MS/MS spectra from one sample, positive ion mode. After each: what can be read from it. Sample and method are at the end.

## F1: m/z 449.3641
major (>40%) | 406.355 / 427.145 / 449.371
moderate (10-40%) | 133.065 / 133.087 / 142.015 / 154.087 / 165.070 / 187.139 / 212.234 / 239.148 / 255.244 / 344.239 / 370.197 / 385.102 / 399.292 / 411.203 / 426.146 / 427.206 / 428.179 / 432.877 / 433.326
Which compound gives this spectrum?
Neutral losses: HNCO to 406.355. No confident formula. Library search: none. tR 5.8 min.

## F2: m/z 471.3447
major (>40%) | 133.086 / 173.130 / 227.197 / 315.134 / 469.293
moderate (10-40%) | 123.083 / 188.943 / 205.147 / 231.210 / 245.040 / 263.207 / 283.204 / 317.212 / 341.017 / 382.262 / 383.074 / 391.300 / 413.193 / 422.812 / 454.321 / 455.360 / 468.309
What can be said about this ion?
Neutral losses: NH3 to 454.321. No confident formula. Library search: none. tR 5.8 min.

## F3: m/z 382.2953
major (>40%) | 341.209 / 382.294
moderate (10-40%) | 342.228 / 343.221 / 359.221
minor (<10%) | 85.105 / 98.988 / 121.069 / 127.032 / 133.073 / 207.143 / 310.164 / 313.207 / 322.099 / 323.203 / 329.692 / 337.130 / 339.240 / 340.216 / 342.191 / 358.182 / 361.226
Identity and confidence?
Tentative composition C20H41NNaO4+. This ion alone may not settle the call. Much of the strong signal is not assigned to this ion. tR 5.9 min.

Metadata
Organism: Homo sapiens
MS platform: maXis
Preparation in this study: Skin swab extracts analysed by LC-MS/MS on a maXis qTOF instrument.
Run details: material: skin swab extract
Data set: skin swabs
Tags: skin swabs, lesions
MassIVE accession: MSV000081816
